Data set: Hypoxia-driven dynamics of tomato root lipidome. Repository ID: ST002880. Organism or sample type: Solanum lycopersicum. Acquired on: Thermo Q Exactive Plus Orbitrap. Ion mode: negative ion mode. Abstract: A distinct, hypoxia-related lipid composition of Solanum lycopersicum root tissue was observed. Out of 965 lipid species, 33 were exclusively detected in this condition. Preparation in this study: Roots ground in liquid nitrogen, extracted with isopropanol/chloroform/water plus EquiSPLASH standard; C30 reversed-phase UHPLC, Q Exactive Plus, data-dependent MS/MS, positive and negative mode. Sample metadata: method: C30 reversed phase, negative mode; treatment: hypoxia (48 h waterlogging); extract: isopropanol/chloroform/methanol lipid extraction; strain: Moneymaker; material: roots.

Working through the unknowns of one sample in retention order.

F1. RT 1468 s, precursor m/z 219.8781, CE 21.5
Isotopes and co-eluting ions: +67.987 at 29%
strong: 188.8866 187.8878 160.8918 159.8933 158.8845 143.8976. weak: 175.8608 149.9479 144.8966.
Reads as inorganic or metal-containing ion.

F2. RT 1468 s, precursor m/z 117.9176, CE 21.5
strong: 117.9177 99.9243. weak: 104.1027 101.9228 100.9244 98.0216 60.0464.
Reads as inorganic or metal-containing ion. A better scan would help confirm this. The spectrum may be mixed.

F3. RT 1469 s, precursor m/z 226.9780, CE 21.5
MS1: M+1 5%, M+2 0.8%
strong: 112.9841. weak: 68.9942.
Reads as inorganic or metal-containing ion. A better scan would help confirm this.

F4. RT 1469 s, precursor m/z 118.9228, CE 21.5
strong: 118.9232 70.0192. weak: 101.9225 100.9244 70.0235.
Reads as inorganic or metal-containing ion. A better scan would help confirm this. The spectrum may be mixed.

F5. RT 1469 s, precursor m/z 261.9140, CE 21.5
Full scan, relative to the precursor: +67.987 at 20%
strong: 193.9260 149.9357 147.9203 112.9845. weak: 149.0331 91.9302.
Reads as inorganic or metal-containing ion.

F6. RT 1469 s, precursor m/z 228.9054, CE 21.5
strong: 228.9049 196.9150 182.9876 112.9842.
Reads as inorganic or metal-containing ion.

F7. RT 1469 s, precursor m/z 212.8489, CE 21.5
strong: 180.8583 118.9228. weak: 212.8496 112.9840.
Reads as inorganic or metal-containing ion. The spectrum may be mixed.

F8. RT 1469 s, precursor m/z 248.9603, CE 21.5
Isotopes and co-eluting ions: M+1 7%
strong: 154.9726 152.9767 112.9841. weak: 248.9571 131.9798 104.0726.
Reads as inorganic or metal-containing ion.

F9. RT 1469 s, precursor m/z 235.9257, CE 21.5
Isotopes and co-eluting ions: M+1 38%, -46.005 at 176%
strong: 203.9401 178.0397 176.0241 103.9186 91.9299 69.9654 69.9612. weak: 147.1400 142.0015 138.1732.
Reads as inorganic or metal-containing ion. A better scan would help confirm this.

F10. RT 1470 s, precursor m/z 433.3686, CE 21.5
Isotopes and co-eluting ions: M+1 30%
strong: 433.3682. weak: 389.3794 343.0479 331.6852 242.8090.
Composition C28H49O3-; not identified further.

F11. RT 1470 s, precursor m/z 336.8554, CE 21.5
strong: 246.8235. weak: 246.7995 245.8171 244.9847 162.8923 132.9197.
Reads as inorganic or metal-containing ion. A better scan would help confirm this.

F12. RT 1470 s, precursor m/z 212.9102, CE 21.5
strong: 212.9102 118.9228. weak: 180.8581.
Reads as inorganic or metal-containing ion.

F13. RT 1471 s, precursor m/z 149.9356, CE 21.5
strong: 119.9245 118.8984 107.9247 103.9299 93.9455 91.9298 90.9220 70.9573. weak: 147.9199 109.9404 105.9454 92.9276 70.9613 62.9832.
Reads as inorganic or metal-containing ion.

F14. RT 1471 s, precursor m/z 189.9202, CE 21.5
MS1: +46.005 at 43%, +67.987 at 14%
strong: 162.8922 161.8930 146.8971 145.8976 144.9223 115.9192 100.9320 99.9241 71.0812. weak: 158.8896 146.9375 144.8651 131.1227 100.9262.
Reads as inorganic or metal-containing ion.

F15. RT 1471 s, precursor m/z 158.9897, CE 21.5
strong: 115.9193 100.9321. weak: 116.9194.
Reads as inorganic or metal-containing ion. The spectrum may be mixed.

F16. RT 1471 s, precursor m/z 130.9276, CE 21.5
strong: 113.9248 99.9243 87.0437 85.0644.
Reads as inorganic or metal-containing ion. The spectrum may be mixed.

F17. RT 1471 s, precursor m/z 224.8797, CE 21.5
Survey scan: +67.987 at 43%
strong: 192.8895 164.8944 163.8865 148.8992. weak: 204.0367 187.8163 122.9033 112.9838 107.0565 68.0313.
Reads as inorganic or metal-containing ion.

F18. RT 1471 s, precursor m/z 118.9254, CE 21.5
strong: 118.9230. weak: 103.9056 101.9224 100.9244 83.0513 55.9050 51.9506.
Reads as inorganic or metal-containing ion. The spectrum may be mixed.

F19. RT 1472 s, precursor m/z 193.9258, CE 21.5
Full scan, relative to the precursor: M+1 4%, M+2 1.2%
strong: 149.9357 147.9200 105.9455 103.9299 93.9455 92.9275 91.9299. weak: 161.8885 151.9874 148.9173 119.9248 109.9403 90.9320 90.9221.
Reads as inorganic or metal-containing ion.

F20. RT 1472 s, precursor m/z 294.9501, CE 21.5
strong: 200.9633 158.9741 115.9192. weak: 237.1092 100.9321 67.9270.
Reads as inorganic or metal-containing ion.

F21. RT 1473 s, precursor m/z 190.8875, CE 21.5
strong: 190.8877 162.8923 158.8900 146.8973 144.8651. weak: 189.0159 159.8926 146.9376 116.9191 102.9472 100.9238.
Reads as inorganic or metal-containing ion. The spectrum may be mixed.

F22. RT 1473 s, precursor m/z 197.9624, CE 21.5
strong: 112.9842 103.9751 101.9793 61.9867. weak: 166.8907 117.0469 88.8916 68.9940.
Reads as inorganic or metal-containing ion.

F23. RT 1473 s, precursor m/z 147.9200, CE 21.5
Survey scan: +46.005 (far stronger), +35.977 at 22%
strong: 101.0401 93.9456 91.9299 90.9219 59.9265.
Reads as inorganic or metal-containing ion.

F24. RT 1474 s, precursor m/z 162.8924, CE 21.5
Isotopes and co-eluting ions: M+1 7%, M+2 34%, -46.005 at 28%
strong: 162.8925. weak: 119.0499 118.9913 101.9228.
Reads as inorganic or metal-containing ion. A better scan would help confirm this.

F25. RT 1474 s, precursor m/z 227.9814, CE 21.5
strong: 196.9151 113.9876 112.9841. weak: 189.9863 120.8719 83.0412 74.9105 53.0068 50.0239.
Reads as inorganic or metal-containing ion.

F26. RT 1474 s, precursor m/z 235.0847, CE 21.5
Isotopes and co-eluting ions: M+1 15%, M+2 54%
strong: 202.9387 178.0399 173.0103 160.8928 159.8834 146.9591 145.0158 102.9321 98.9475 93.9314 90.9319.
Reads as inorganic or metal-containing ion. A better scan would help confirm this.

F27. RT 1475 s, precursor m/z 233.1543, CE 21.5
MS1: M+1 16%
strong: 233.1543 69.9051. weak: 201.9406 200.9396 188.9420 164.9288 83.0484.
Reads as inorganic or metal-containing ion. A better scan would help confirm this.

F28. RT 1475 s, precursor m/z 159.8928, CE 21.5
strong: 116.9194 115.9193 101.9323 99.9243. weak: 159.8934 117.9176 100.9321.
Reads as inorganic or metal-containing ion. The spectrum may be mixed.

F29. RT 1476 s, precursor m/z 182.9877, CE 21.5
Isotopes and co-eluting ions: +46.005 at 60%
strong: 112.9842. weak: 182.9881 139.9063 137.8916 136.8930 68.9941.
Reads as inorganic or metal-containing ion.
